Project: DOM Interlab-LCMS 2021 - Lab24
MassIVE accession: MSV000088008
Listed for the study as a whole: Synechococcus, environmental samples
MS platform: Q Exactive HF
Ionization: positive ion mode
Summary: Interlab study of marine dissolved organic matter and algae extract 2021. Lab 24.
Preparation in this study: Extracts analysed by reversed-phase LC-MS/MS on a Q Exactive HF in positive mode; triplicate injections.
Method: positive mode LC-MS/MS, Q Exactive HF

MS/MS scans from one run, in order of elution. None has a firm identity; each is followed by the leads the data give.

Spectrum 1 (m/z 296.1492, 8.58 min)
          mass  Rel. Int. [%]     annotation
        72.081              5      C4H10N+
       149.096              6     C10H13O+
       160.076              4    C10H10NO+
       165.091              7    C10H13O2+
       191.107              5    C12H15O2+
       192.102              7   C11H14NO2+
       196.097              6   C10H14NO3+
       197.101             10
       208.134              4 C12H18NO2+ (loss of C3H4O3)
       238.108              5 C12H16NO4+ (loss of C3H6O)
       250.107              6 C13H16NO4+ (loss of C2H6O)
       250.144             16 C14H20NO3+ (loss of CH2O2)
       264.086              6
       264.121              4
       278.102             13
       278.138             11
       278.175              5
       296.149            100 C15H22NO5+ (precursor)
Best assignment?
Likely formula C15H21NO5 ([M+H]+, ion C15H22NO5+).

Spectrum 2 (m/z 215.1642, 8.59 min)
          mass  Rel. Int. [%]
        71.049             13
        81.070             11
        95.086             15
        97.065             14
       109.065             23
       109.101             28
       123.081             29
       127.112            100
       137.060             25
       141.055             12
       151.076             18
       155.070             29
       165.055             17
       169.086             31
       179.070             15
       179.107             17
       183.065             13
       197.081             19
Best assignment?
Likely formula C12H22O3 ([M+H]+, ion C12H23O3+).

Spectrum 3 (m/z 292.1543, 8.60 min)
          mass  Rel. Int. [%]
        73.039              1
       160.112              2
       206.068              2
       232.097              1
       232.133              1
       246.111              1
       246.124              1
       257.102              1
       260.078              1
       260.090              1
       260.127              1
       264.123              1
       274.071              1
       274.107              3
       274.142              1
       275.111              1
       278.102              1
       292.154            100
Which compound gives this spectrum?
Tentative composition C16H22NO4+. This scan alone may not settle the call.

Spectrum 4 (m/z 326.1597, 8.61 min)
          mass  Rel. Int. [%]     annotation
        88.039             12     C3H6NO2+
       175.076              5    C11H11O2+
       202.086              5
       206.081              5   C11H12NO3+
       206.118              6   C12H16NO2+
       207.102              7    C12H15O3+
       234.112              4 C13H16NO3+ (loss of C3H8O3)
       248.091              6 C13H14NO4+ (loss of C3H10O2)
       252.124              5 C13H18NO4+ (loss of C3H6O2)
       262.106              5
       266.103              5 C13H16NO5+ (loss of C3H8O)
       266.139             15 C14H20NO4+ (loss of C2H4O2)
       280.117              6
       294.097              9
       308.112             17
       308.147              8
       308.185              5
       326.159            100 C16H24NO6+ (precursor)
What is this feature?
Ion formula C16H24NO6+; adduct and structure open.

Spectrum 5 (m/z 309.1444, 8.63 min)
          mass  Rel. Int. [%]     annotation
       138.091              8     C8H12NO+
       216.005              5
       217.086              6 C13H13O3+ (loss of C2H8N2O2)
       231.113              5 C13H15N2O2+ (loss of C2H6O3)
       245.093              6 C13H13N2O3+ (loss of C2H8O2)
       245.116              5
       246.112              5 C14H16NO3+ (loss of CH5NO2)
       249.124              5 C13H17N2O3+ (loss of C2H4O2)
       249.160              6
       263.092              5 C14H15O5+ (loss of CH6N2)
       263.141              6
       264.123              6 C14H18NO4+ (loss of CH3NO)
       277.083              6
       277.119             19 C14H17N2O4+ (loss of CH4O)
       291.099             32
       291.135             27
       292.118              8 C15H18NO5+ (loss of NH3)
       309.145            100 C15H21N2O5+ (precursor)
Identity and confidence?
Tentative composition C15H21N2O5+.

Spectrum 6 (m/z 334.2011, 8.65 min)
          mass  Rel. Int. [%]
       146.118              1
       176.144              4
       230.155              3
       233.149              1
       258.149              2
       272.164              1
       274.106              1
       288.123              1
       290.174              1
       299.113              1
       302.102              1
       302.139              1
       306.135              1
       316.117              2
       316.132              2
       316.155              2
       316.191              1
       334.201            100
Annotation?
Tentative composition C19H28NO4+. This scan alone may not settle the call.

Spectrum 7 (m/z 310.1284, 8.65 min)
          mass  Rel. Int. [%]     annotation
       186.054              7
       204.101              7   C12H14NO2+
       218.081              8 C12H12NO3+ (loss of C3H8O3)
       218.117              7 C13H16NO2+ (loss of C2H4O4)
       232.096             11 C13H14NO3+ (loss of C2H6O3)
       246.076              9 C13H12NO4+ (loss of C2H8O2)
       246.112              7 C14H16NO3+ (loss of CH2O2 + H2O)
       250.107              9 C13H16NO4+ (loss of C2H4O2)
       260.092             22 C14H14NO4+ (loss of CH6O2)
       264.122             11
       274.106             10
       278.066             14
       278.102             22 C14H16NO5+ (loss of CH4O)
       292.083             23
       292.100              9
       292.117             39
       292.154              9
       310.127            100 C15H20NO6+ (precursor)
Which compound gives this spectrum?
Likely formula C15H19NO6 ([M+H]+, ion C15H20NO6+).

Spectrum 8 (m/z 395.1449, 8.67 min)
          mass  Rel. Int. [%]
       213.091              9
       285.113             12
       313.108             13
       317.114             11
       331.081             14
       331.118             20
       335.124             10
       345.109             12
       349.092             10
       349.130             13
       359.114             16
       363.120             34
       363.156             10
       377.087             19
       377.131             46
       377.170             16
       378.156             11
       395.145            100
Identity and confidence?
Probably not a sample metabolite as such: calcium adduct ion, CaC12H27N4O8+.

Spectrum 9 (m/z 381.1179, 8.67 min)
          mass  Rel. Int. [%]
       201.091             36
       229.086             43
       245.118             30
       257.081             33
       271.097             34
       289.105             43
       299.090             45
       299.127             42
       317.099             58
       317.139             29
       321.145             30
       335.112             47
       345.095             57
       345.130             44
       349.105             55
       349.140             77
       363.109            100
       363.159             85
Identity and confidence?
Mass differences fit CH2O2 to 335.112.

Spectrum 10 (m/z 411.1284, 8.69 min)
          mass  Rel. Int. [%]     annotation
       215.107             34    C14H15O2+
       243.102             30    C15H15O3+
       259.097             35    C15H15O4+
       287.091             35    C16H15O5+
       301.107             46    C17H17O5+
       304.169             38
       315.087             31 C17H15O6+ (loss of C2H8O4)
       329.102             45 C18H17O6+ (loss of CH6O4)
       329.138             31
       347.076             35 C17H15O8+ (loss of C2H8O2)
       347.109             58
       365.125             47
       375.106             51
       375.141             49
       379.114             55
       379.150             43
       393.122            100
       393.162             49
What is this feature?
Likely formula C19H22O10 ([M+H]+, ion C19H23O10+).

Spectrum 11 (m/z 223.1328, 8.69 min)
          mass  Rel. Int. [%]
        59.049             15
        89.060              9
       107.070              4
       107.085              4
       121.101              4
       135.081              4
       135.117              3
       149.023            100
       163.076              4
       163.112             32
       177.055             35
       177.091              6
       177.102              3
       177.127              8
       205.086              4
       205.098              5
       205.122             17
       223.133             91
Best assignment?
Likely formula C13H18O3 ([M+H]+, ion C13H19O3+).

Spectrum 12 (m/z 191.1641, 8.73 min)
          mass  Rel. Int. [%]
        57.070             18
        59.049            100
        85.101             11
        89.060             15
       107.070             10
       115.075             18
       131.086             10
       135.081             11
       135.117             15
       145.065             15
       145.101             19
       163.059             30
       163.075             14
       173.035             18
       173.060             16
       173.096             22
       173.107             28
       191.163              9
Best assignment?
Tentative composition C10H23O3+.

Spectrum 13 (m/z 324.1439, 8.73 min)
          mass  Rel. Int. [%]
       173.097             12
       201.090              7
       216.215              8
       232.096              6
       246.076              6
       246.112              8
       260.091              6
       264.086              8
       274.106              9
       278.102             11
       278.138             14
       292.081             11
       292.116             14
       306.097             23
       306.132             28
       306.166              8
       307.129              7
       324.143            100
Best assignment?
Likely formula C16H21NO6 ([M+H]+, ion C16H22NO6+).

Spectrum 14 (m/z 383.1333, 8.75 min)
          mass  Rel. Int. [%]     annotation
       201.092             36    C13H13O2+
       213.091             44    C14H13O2+
       215.107             40    C14H15O2+
       229.086             47    C14H13O3+
       231.102             43    C14H15O3+
       245.081             41    C14H13O4+
       259.097             43    C15H15O4+
       273.112             56    C16H17O4+
       287.092             44 C16H15O5+ (loss of C2H8O4)
       301.106             54
       319.082             42 C16H15O7+ (loss of C2H8O2)
       319.116             75
       337.092             41 C16H17O8+ (loss of C2H6O)
       347.114             77 C18H19O7+ (loss of 2 H2O)
       351.120             86
       365.087             45
       365.132            100
       365.170             38
Identity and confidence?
Likely formula C18H22O9 ([M+H]+, ion C18H23O9+).

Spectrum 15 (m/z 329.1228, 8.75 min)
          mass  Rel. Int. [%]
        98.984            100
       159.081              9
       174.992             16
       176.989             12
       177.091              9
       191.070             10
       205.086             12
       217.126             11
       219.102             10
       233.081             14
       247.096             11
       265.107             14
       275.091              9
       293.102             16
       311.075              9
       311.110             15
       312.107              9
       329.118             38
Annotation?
Likely formula C15H20O8 ([M+H]+, ion C15H21O8+).

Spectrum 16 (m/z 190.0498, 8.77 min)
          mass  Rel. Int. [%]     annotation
       113.060              1
       127.076              5
       130.086              1
       130.123              2
       141.055              1
       155.070             13
       162.055             68 C9H8NO2+ (loss of CO)
       173.081              5
       190.050            100 C10H8NO3+ (precursor)
What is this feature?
[M+H]+ of C10H7NO3; best candidate, uncertain: Kynurenic acid, O=C(O)c1cc(=O)c2ccccc2[nH]1.
Chance of each structure for C10H7NO3 [M+H]+: Kynurenic acid, O=C(O)c1cc(=O)c2ccccc2[nH]1 (0.61); 8-hydroxy-2-quinolinecarboxylic acid, O=C(O)c1ccc2cccc(O)c2n1 (0.06); none of these (0.33)

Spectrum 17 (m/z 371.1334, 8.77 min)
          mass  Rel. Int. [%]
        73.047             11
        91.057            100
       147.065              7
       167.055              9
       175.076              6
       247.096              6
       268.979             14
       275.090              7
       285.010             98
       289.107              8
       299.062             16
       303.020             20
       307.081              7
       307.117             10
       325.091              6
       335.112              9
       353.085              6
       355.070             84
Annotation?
Likely siloxane background ion.

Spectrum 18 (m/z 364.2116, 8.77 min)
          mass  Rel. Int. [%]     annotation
       124.112              2      C8H14N+
       161.071              4
       216.985              1
       217.097              2
       233.092              1
       259.108              1
       277.119             11
       314.175              1 C19H24NO3+ (loss of CH6O2)
       318.135              1
       332.128              1
       332.186             22 C19H26NO4+ (loss of CH4O)
       346.091              1
       346.129              3
       346.145              1
       346.167              1
       346.202              1 C20H28NO4+ (loss of H2O)
       347.124              1
       364.212            100 C20H30NO5+ (precursor)
Identity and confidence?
Likely formula C20H29NO5 ([M+H]+, ion C20H30NO5+). This scan alone may not settle the call.

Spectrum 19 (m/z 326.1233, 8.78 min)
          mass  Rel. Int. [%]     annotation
        74.024             20     C2H4NO2+
       175.112             59     C12H15O+
       179.107             24    C11H15O2+
       202.122             15    C13H16NO+
       203.107             90    C13H15O2+
       207.138             19    C13H19O2+
       220.096             16   C12H14NO3+
       234.112             15 C13H16NO3+ (loss of C2H4O4)
       235.133             19 C14H19O3+ (loss of CHNO4)
       262.106             18
       266.138             32
       280.117             23
       280.154             36
       290.102             15 C15H16NO5+ (loss of 2 H2O)
       294.098             24 C14H16NO6+ (loss of CH4O)
       308.112             46
       308.148             35
       326.124            100 C15H20NO7+ (precursor)
What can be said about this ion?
Tentatively O=C(O)CCCC(NC(Cc1ccc(O)cc1)C(=O)O)C(=O)O or a related isomer (C15H19NO7, [M+H]+).
Chance of each structure for C15H19NO7 [M+H]+: O=C(O)CCCC(NC(Cc1ccc(O)cc1)C(=O)O)C(=O)O (0.28); none of these (0.72)

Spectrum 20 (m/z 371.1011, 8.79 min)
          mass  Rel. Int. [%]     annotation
        73.047             11
        91.057            100      C4H11S+
       147.065              8
       167.056              6
       181.072              6
       205.086              7   C10H15F2S+
       247.097              6
       268.979             14
       275.092              6 C13H17F2O2S+ (loss of C2H2FN2Na)
       285.010             86
       289.107              8 C14H19F2O2S+ (loss of CFN2Na)
       299.062             15
       303.020             21
       307.082              6
       307.115              9
       335.112              9
       353.122              8
       355.070             75 C14H15F3N2NaO2S+ (loss of CH4)
Identity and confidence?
Tentatively COC(=O)CCN1CCN(c2cccc(SC(F)(F)F)c2)CC1 or a related isomer (C15H19F3N2O2S, [M+Na]+).

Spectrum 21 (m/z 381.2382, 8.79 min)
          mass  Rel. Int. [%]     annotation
        95.086              3       C7H11+
       105.070             16        C8H9+
       109.101              4       C8H13+
       118.050              2     C4H8NO3+
       119.086             10       C9H11+
       145.101              3      C11H13+
       169.101              2      C13H13+
       201.164              4      C15H21+
       211.148              3
       229.086              2
       229.159             10     C16H21O+
       246.186             17    C16H24NO+
       317.101              3
       349.105              2
       349.140              2
       363.109              3
       363.158              4
       381.238            100 C20H33N2O5+ (precursor)
What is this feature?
Tentative composition C20H33N2O5+. This ion alone may not settle the call.

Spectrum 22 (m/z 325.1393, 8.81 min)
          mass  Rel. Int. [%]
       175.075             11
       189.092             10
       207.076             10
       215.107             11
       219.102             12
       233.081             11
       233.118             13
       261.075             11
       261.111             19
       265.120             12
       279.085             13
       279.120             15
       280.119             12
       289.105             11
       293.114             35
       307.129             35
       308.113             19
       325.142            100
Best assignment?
Mass differences fit NH3 to 308.113, H2O to 307.129, CH4O to 293.114, CH3NO to 280.119.

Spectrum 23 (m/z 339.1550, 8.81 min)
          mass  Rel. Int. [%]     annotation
        98.060              8      C5H8NO+
       136.076              8     C8H10NO+
       196.097             10   C10H14NO3+
       233.081              7    C13H13O4+
       247.096              9
       247.109              8
       261.124             19 C14H17N2O3+ (loss of C2H6O3)
       275.090              8
       275.126              7
       279.135              8
       289.119             21 C15H17N2O4+ (loss of CH6O2)
       293.099              9
       303.120              8
       307.093              7
       307.130             30 C15H19N2O5+ (loss of CH4O)
       321.097             14
       321.146             50
       339.156            100 C16H23N2O6+ (precursor)
Which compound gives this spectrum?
Tentative composition C16H23N2O6+. This ion alone may not settle the call.

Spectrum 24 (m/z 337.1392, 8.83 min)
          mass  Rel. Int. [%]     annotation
       201.091              5    C13H13O2+
       217.086              6    C13H13O3+
       227.107              5    C15H15O2+
       259.109              6
       273.111             10
       277.121              7
       287.104              7
       291.084              7
       291.137              7
       292.117              6 C15H18NO5+ (loss of CH3NO)
       301.107              5
       305.114             25 C15H17N2O5+ (loss of CH4O)
       305.149              8
       319.115              5
       319.129             23 C16H19N2O5+ (loss of H2O)
       319.166              9
       320.113              6 C16H18NO6+ (loss of NH3)
       337.140            100 C16H21N2O6+ (precursor)
Identity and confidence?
Tentative composition C16H21N2O6+. This spectrum alone may not be enough to confirm it.

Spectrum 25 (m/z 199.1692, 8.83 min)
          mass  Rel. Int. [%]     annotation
        69.070            100        C5H9+
        83.086             22       C6H11+
        93.070             20        C7H9+
        95.049             22       C6H7O+
       107.086             22 C8H11+ (loss of C4H12O2)
       111.080             21 C7H11O+ (loss of C5H12O)
       111.117             99 C8H15+ (loss of C4H8O2)
       121.065             50
       123.081             18
       135.081             37
       139.039             15
       139.076             37
       149.060             30
       153.091             26
       163.075             24
       167.070             19
       181.086             49
       181.122             17
Which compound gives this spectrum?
[M+H]+ of C12H22O2; best candidate, uncertain: 5-Dodecanolide, CCCCCCCC1CCCC(=O)O1.
Chance of each structure for C12H22O2 [M+H]+: 5-Dodecanolide, CCCCCCCC1CCCC(=O)O1 (0.56); none of these (0.44)
